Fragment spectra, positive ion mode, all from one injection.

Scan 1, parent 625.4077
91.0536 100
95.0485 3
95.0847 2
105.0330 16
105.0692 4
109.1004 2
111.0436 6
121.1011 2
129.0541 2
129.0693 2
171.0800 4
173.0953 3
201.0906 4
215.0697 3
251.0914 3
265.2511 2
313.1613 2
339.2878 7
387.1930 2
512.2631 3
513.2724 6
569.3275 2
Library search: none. Tentative formulas, best first: C38H57O7+ (81% of fragment height). Low-mass fragments fit 91.0536 C7H7+. Possible markers: 91.0536 (benzyl or tropylium). Retention time: 2612 s.

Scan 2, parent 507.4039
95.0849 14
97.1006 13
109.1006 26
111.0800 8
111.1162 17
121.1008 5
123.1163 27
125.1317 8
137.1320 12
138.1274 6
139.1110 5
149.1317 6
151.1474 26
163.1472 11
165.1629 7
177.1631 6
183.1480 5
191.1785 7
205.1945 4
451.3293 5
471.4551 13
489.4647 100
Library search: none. Formula: undetermined. Low-mass fragments fit 163.1472 C12H19+, 151.1474 C11H19+, 137.1320 C10H17+, 123.1163 C9H15+, 111.1162 C8H15+, 109.1006 C8H13+, 97.1006 C7H13+, 95.0849 C7H11+. Retention time: 2618 s.

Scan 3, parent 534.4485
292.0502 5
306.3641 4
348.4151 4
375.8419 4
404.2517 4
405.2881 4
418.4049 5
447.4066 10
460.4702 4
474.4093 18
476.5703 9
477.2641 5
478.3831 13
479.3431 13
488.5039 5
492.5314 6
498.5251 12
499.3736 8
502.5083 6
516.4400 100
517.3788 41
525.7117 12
Assigned ions: 516.4400 C33H58NO3+, 418.4049 C28H52NO+. Best ion formula, uncertain: C33H60NO4+. Retention time: 2638 s.

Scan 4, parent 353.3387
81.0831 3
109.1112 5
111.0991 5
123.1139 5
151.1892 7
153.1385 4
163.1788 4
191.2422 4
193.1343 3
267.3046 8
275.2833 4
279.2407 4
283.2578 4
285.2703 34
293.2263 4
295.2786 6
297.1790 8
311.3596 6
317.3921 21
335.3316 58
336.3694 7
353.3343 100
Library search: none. Formula: undetermined. Low-mass fragments fit 153.1385 C9H17N2+. Retention time: 2661 s.

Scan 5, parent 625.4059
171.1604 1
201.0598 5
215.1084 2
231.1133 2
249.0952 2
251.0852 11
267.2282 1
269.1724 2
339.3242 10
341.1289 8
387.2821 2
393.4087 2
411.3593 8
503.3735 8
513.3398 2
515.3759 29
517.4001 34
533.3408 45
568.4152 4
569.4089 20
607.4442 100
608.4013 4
Best ion formula, uncertain: C38H57O7+. This ion alone may not settle the call. Much of the strong signal is not assigned to this ion. Retention time: 2674 s.

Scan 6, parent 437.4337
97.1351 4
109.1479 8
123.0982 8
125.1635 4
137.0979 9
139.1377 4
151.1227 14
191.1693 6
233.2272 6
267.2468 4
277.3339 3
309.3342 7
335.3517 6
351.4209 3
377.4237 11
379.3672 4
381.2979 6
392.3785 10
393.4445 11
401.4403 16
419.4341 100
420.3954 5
Ion formula C29H57O2+; adduct and structure open. This scan alone may not settle the call. Much of the strong signal is not assigned to this ion. Retention time: 2679 s.

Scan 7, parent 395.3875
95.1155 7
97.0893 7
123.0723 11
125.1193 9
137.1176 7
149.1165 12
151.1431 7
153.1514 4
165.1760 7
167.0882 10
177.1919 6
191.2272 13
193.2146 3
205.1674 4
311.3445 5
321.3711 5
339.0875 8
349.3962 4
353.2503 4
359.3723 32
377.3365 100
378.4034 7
Best ion formula, uncertain: C26H51O2+. This scan alone may not settle the call. Much of the strong signal is not assigned to this ion. Retention time: 2776 s.

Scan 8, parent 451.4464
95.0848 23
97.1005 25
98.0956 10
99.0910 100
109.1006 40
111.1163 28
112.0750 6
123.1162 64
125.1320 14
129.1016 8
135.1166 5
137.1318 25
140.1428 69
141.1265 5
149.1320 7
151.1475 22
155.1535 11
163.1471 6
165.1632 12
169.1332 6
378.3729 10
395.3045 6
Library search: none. Formula: undetermined. Low-mass fragments fit 140.1428 C9H18N+, 137.1318 C10H17+, 123.1162 C9H15+, 111.1163 C8H15+, 109.1006 C8H13+, 99.0910 C5H11N2+, 97.1005 C7H13+, 95.0848 C7H11+. Retention time: 2783 s.

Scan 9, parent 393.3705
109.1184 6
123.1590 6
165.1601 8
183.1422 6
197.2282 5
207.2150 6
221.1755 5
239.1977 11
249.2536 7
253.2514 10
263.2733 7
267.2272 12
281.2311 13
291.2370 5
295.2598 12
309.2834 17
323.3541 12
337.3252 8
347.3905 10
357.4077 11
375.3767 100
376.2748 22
Best ion formula, uncertain: C26H49O2+. This scan alone may not settle the call. Much of the strong signal is not assigned to this ion. Retention time: 2798 s.

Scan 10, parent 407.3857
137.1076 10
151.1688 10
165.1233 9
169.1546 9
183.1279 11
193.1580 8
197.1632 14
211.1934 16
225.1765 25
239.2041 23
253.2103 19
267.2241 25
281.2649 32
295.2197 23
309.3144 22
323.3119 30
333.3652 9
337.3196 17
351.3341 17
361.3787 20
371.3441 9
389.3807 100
Ion formula C27H51O2+; adduct and structure open. This scan alone may not settle the call. Much of the strong signal is not assigned to this ion. Retention time: 2801 s.

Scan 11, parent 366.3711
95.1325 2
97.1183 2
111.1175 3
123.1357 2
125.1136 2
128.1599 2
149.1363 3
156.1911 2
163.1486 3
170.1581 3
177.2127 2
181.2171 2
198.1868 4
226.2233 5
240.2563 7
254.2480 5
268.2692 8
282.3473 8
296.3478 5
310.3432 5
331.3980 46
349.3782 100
Ion formula C24H48NO+; adduct and structure open. This scan alone may not settle the call. Much of the strong signal is not assigned to this ion. Retention time: 2803 s.

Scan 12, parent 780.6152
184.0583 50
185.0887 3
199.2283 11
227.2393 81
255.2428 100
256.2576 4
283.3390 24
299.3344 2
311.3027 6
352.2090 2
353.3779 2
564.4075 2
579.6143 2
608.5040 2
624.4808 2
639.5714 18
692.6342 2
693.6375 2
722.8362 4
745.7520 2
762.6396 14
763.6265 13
Ion formula C42H86NO11+; adduct and structure open. This scan alone may not settle the call. Much of the strong signal is not assigned to this ion. Retention time: 2845 s.

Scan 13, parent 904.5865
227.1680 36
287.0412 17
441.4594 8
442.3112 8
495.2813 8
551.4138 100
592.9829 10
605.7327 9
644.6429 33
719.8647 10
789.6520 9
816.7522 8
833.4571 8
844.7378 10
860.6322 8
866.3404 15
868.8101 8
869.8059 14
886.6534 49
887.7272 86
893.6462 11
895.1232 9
Best ion formula, uncertain: C47H87NO13P+. Retention time: 2870 s.

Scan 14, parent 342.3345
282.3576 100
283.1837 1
Best ion formula, uncertain: C21H44NO2+. This scan alone may not settle the call. Much of the strong signal is not assigned to this ion. Retention time: 2877 s.

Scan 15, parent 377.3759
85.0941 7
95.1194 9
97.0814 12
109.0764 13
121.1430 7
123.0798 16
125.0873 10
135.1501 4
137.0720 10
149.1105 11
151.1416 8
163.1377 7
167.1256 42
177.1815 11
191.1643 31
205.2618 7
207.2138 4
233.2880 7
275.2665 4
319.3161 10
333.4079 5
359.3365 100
Best ion formula, uncertain: C26H49O+. This scan alone may not settle the call. Much of the strong signal is not assigned to this ion. Retention time: 2909 s.

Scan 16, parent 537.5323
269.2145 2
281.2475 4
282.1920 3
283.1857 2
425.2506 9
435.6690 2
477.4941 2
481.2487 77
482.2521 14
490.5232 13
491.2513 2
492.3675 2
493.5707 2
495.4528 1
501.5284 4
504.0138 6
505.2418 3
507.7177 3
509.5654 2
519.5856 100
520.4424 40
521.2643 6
Best ion formula, uncertain: C34H69N2O2+. This scan alone may not settle the call. Retention time: 2921 s.

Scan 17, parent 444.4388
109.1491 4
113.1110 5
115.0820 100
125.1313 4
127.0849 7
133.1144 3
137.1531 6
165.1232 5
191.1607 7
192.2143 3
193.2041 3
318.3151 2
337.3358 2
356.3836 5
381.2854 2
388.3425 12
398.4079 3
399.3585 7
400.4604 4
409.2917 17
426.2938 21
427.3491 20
Best ion formula, uncertain: C27H58NO3+. This scan alone may not settle the call. Much of the strong signal is not assigned to this ion. Retention time: 2922 s.

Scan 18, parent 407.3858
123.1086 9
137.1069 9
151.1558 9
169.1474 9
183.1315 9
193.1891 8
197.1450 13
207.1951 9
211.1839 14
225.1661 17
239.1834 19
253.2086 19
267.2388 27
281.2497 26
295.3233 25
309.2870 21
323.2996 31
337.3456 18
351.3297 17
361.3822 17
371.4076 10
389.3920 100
Ion formula C27H51O2+; adduct and structure open. This scan alone may not settle the call. Much of the strong signal is not assigned to this ion. Retention time: 2931 s.

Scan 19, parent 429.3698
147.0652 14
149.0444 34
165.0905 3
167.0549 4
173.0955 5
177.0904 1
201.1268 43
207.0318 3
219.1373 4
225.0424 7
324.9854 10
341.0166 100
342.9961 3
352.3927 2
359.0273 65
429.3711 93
Likely siloxane background ion. Confidence 0.95. Retention time: 2963 s.

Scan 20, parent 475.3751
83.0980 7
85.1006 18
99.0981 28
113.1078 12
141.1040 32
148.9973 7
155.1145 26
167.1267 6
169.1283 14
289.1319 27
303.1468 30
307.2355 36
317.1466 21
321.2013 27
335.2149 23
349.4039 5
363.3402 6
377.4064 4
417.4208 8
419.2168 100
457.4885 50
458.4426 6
Best ion formula, uncertain: C30H51O4+. This scan alone may not settle the call. Much of the strong signal is not assigned to this ion. Retention time: 3009 s.

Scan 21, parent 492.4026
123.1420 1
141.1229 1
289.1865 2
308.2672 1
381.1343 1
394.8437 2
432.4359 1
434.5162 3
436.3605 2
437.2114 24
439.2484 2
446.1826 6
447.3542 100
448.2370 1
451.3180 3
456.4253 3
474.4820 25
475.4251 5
Best ion formula, uncertain: C30H54NO4+. This scan alone may not settle the call. Much of the strong signal is not assigned to this ion. Retention time: 3011 s.

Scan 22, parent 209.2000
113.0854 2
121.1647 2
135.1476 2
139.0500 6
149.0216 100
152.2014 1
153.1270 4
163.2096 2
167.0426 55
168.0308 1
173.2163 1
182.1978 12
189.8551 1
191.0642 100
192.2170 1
Ion formula C13H25N2+; adduct and structure open. This scan alone may not settle the call. Much of the strong signal is not assigned to this ion. Retention time: 3028 s.

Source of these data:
Sample origin: Homo sapiens
Instrument: LTQ Orbitrap Velos
Sample: time: 36 h; treatment: icMERS-CoV infection; method: lipidomics, positive mode, HSS T3 column, LTQ Orbitrap Velos; extract: MPLEx chloroform phase (lipids); material: primary human microvascular endothelial cells
Dataset: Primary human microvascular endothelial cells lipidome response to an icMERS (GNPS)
